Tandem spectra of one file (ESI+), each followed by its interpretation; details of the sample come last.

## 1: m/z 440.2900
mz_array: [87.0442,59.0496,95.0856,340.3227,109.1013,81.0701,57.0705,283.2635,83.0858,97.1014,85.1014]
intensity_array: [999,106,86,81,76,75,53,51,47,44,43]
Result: Ranked ion formulas (unconfirmed): C26H38N3O3+ 0.26. Fragments with one fitting formula: 109.1013 C8H13+, 95.0856 C7H11+, 87.0442 C4H7O2+, 81.0701 C6H9+, 59.0496 C3H7O+, 57.0705 C4H9+. Retention 6.5 min.

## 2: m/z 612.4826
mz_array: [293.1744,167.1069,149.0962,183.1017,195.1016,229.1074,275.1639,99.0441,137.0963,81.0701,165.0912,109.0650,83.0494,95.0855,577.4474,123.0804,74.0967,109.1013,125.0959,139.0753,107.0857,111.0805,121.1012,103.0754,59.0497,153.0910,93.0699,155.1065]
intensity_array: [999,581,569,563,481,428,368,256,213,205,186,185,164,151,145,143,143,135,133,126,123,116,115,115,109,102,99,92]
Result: Tentative composition C35H66NO7+. Retention 6.4 min.
Assigned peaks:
577.4474 C35H61O6+
293.1744 C17H25O4+
275.1639 C17H23O3+
229.1074 C11H17O5+
195.1016 C11H15O3+
183.1017 C10H15O3+
167.1069 C10H15O2+
165.0912 C10H13O2+
155.1065 C9H15O2+
153.0910 C9H13O2+
139.0753 C8H11O2+
137.0963 C9H13O+
111.0805 C7H11O+
109.1013 C8H13+
109.0650 C7H9O+
107.0857 C8H11+
103.0754 C5H11O2+
99.0441 C5H7O2+
95.0855 C7H11+
93.0699 C7H9+
83.0494 C5H7O+
81.0701 C6H9+
59.0497 C3H7O+

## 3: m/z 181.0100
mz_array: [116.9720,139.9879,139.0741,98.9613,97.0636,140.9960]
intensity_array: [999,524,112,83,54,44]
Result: Reads as inorganic or metal-containing ion. This scan alone may not settle the call. Retention 6.4 min.

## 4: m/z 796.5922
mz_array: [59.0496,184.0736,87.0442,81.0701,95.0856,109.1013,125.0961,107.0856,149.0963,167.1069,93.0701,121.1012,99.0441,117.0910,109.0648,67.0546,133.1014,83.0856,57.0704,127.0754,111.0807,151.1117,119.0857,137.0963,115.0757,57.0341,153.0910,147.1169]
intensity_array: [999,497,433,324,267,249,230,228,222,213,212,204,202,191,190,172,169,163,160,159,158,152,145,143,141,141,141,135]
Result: Fragments with one fitting formula: 147.1169 C11H15+, 119.0857 C9H11+, 115.0757 C6H11O2+, 111.0807 C7H11O+, 109.1013 C8H13+, 107.0856 C8H11+, 95.0856 C7H11+, 93.0701 C7H9+, 87.0442 C4H7O2+, 83.0856 C6H11+, 81.0701 C6H9+, 67.0546 C5H7+, 59.0496 C3H7O+, 57.0704 C4H9+, 57.0341 C3H5O+. Retention 6.5 min.

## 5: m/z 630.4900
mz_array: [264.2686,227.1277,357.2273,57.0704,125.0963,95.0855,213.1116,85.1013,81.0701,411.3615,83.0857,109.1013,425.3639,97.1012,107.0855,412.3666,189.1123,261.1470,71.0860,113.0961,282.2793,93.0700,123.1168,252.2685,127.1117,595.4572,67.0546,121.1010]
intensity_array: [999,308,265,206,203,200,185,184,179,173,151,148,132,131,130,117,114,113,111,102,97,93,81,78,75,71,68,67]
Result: Fragments with one fitting formula: 123.1168 C9H15+, 109.1013 C8H13+, 107.0855 C8H11+, 97.1012 C7H13+, 95.0855 C7H11+, 93.0700 C7H9+, 85.1013 C6H13+, 83.0857 C6H11+, 81.0701 C6H9+, 71.0860 C5H11+, 67.0546 C5H7+, 57.0704 C4H9+. Retention 6.5 min.

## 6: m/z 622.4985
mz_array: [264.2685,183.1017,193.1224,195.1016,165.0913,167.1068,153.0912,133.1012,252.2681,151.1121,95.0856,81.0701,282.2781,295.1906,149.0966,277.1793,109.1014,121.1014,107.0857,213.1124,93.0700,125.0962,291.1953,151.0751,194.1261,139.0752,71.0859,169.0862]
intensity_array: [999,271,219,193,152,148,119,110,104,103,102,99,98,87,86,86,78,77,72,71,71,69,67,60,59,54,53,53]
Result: Fragments with one fitting formula: 151.1121 C10H15O+, 109.1014 C8H13+, 107.0857 C8H11+, 95.0856 C7H11+, 93.0700 C7H9+, 81.0701 C6H9+, 71.0859 C5H11+. Retention 6.5 min.

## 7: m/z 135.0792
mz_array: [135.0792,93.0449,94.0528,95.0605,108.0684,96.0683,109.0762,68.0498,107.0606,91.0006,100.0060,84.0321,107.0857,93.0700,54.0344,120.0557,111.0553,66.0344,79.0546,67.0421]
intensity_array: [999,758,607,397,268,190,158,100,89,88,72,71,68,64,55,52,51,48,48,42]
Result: Losses from the precursor: HCN to 108.0684. Fragments with one fitting formula: 107.0857 C8H11+, 107.0606 C6H7N2+, 95.0605 C5H7N2+, 93.0700 C7H9+, 93.0449 C5H5N2+, 79.0546 C6H7+, 68.0498 C4H6N+, 66.0344 C4H4N+. Retention 6.5 min.

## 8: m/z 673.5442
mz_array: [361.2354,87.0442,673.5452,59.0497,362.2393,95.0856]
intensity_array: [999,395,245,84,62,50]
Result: Tentative composition C38H74NO8+. The selected precursor is its M+1 isotope peak. Retention 6.5 min.

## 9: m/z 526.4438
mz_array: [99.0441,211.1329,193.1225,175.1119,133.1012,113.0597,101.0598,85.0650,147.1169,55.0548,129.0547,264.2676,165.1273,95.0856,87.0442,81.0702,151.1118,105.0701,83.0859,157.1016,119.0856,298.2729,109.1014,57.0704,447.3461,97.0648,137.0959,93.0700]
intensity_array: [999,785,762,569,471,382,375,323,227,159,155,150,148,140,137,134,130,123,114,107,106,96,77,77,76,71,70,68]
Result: Ranked ion formulas (unconfirmed): C31H60NO5+ 0.48. Fragments with one fitting formula: 157.1016 C12H13+, 147.1169 C11H15+, 119.0856 C9H11+, 109.1014 C8H13+, 105.0701 C8H9+, 95.0856 C7H11+, 93.0700 C7H9+, 87.0442 C4H7O2+, 83.0859 C6H11+, 81.0702 C6H9+, 57.0704 C4H9+, 55.0548 C4H7+. Retention 6.4 min.

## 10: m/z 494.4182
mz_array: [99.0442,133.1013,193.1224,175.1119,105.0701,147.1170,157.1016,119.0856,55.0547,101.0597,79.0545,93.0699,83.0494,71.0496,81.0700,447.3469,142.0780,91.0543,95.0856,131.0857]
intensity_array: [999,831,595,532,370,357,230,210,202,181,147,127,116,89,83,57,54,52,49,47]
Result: Likely formula C30H52O4 ([M+NH4]+, ion C30H56NO4+). Retention 6.5 min.
Assigned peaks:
193.1224 C12H17O2+
175.1119 C12H15O+
157.1016 C12H13+
147.1170 C11H15+
131.0857 C10H11+
119.0856 C9H11+
105.0701 C8H9+
101.0597 C5H9O2+
99.0442 C5H7O2+
95.0856 C7H11+
93.0699 C7H9+
91.0543 C7H7+
83.0494 C5H7O+
81.0700 C6H9+
79.0545 C6H7+
71.0496 C4H7O+
55.0547 C4H7+

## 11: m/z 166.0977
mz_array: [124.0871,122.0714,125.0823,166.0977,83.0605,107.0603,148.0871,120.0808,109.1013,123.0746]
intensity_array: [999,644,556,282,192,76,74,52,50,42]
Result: Likely formula C8H11N3O ([M+H]+, ion C8H12N3O+). Retention 6.5 min.
Assigned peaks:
166.0977 precursor
148.0871 C8H10N3+
124.0871 C6H10N3+
122.0714 C6H8N3+
107.0603 C6H7N2+
83.0605 C4H7N2+
Ranked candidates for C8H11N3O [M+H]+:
N-[(2-methylpyrimidin-4-yl)methyl]acetamide, CC(=O)NCc1ccnc(C)n1, p=0.05
CC(=O)Cc1cnc(C)nc1N (in silico), p=0.05
Cc1ncc(CCC=O)c(N)n1 (in silico), p=0.03
something else, p=0.87

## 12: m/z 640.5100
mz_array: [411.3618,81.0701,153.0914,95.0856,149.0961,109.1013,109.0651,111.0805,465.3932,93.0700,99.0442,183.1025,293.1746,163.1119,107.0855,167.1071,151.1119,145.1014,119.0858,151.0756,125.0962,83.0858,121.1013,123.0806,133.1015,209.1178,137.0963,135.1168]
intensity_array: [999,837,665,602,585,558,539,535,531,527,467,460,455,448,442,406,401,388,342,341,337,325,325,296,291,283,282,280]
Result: Fragments with one fitting formula: 145.1014 C11H13+, 135.1168 C10H15+, 119.0858 C9H11+, 109.1013 C8H13+, 109.0651 C7H9O+, 107.0855 C8H11+, 95.0856 C7H11+, 93.0700 C7H9+, 83.0858 C6H11+, 81.0701 C6H9+. Retention 6.5 min.

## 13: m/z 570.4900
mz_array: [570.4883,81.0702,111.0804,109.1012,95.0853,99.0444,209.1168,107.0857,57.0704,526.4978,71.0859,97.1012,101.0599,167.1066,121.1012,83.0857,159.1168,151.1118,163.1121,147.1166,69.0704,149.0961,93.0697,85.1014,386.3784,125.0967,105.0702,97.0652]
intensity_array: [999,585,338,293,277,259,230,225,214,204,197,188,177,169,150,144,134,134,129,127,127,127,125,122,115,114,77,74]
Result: Ranked ion formulas (unconfirmed): C37H64NO3+ 0.62. Assuming C37H64NO3+: main product ions: 526.4978 C36H64NO+, 386.3784 C27H48N+, 209.1168 C12H17O3+, 167.1066 C10H15O2+, 163.1121 C11H15O+, 159.1168 C12H15+, 151.1118 C10H15O+, 147.1166 C11H15+, 111.0804 C7H11O+, 109.1012 C8H13+, 107.0857 C8H11+, 105.0702 C8H9+, 101.0599 C5H9O2+, 99.0444 C5H7O2+, 97.1012 C7H13+, 97.0652 C6H9O+, 95.0853 C7H11+, 93.0697 C7H9+, 85.1014 C6H13+, 83.0857 C6H11+, 81.0702 C6H9+, 71.0859 C5H11+, 69.0704 C5H9+, 57.0704 C4H9+. Retention 6.5 min.

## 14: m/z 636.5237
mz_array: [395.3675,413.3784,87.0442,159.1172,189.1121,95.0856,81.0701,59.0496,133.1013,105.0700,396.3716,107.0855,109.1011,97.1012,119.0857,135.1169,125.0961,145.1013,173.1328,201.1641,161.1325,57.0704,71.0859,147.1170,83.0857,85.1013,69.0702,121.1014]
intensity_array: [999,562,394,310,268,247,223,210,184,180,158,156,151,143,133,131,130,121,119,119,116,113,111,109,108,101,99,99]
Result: Tentative composition C38H70NO6+. Retention 6.5 min.
Assigned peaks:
413.3784 C29H49O+
201.1641 C15H21+
189.1121 C9H17O4+
173.1328 C13H17+
161.1325 C12H17+
159.1172 C12H15+
147.1170 C11H15+
145.1013 C11H13+
135.1169 C10H15+
119.0857 C9H11+
109.1011 C8H13+
107.0855 C8H11+
105.0700 C8H9+
97.1012 C7H13+
95.0856 C7H11+
87.0442 C4H7O2+
85.1013 C6H13+
83.0857 C6H11+
81.0701 C6H9+
71.0859 C5H11+
69.0702 C5H9+
59.0496 C3H7O+
57.0704 C4H9+

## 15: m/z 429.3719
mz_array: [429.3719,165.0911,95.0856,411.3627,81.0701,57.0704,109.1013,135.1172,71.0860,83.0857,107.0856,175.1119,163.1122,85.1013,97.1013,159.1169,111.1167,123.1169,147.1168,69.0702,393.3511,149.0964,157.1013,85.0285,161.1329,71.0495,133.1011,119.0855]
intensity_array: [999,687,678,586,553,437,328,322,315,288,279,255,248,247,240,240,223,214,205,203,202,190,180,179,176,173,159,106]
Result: [M+H]+ of C29H48O2; a weak lead is CCC(CCC(C)C1CCC2C3C(=O)C=C4CC(O)CCC4(C)C3CCC12C)C(C)C or something close to it. Likely class: Steroids and steroid derivatives. Retention 6.5 min.
Assigned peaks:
429.3719 precursor
411.3627 C29H47O+
393.3511 C29H45+
175.1119 C12H15O+
165.0911 C10H13O2+
163.1122 C11H15O+
161.1329 C12H17+
159.1169 C12H15+
157.1013 C12H13+
147.1168 C11H15+
135.1172 C10H15+
123.1169 C9H15+
119.0855 C9H11+
111.1167 C8H15+
109.1013 C8H13+
107.0856 C8H11+
97.1013 C7H13+
95.0856 C7H11+
85.1013 C6H13+
85.0285 C4H5O2+
83.0857 C6H11+
81.0701 C6H9+
71.0860 C5H11+
71.0495 C4H7O+
69.0702 C5H9+
57.0704 C4H9+
Ranked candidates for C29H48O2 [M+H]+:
CCC(CCC(C)C1CCC2C3C(=O)C=C4CC(O)CCC4(C)C3CCC12C)C(C)C, p=0.36
Stigmastane-3,6-dione, CCC(CCC(C)C1CCC2C3CC(=O)C4CC(=O)CCC4(C)C3CCC12C)C(C)C, p=0.05
CCC(CCC(C)C1CCC2C3C(C=O)=C4CC(O)CCC4(C)C3CCC12C)C(C)C, p=0.05
CCC(CCC(C)C1CCC2C3C(=O)C(=O)C4CCCCC4(C)C3CCC12C)C(C)C, p=0.04
CC(C)C(CCO)CCC(C)C1CCC2C3C(=O)C=C4CCCCC4(C)C3CCC12C, p=0.03
something else, p=0.47

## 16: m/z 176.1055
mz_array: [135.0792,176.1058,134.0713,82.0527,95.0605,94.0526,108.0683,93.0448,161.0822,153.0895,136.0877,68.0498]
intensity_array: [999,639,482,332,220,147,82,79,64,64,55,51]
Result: Tentative composition C9H15NNaO+. Another ion of the same compound would help confirm this. Retention 6.4 min.
Assigned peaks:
176.1058 precursor
68.0498 C4H6N+

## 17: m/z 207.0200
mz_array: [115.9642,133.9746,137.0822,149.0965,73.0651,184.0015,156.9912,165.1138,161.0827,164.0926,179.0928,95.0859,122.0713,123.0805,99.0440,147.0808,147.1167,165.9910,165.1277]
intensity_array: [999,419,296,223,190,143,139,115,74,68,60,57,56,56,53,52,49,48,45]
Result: No annotation. Retention 6.5 min.

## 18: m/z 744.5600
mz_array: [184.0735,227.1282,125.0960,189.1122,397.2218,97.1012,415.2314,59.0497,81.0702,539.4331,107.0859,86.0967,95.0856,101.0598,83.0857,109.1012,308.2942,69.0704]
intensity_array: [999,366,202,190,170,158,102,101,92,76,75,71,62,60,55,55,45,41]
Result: Fragments with one fitting formula: 109.1012 C8H13+, 107.0859 C8H11+, 97.1012 C7H13+, 95.0856 C7H11+, 86.0967 C5H12N+, 83.0857 C6H11+, 81.0702 C6H9+, 59.0497 C3H7O+. Retention 6.4 min.

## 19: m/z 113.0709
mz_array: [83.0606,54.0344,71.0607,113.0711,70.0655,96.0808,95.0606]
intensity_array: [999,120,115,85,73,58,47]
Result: Likely formula C5H8N2O ([M+H]+, ion C5H9N2O+). Retention 6.5 min.
Assigned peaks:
113.0711 precursor
95.0606 C5H7N2+
83.0606 C4H7N2+
71.0607 C3H7N2+
70.0655 C4H8N+
54.0344 C3H4N+

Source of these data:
Species: Homo sapiens
Instrument: Q Exactive
Preparation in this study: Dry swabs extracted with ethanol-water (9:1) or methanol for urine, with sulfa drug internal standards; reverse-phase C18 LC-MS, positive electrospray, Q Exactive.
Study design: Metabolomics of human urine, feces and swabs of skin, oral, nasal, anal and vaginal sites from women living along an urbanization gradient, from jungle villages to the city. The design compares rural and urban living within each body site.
Run details: extract: ethanol-water (9:1); method: C18 positive ESI, Q Exactive; material: anal region; clinical group: healthy
Data set: Amerindians UrbanizationGradient
Repository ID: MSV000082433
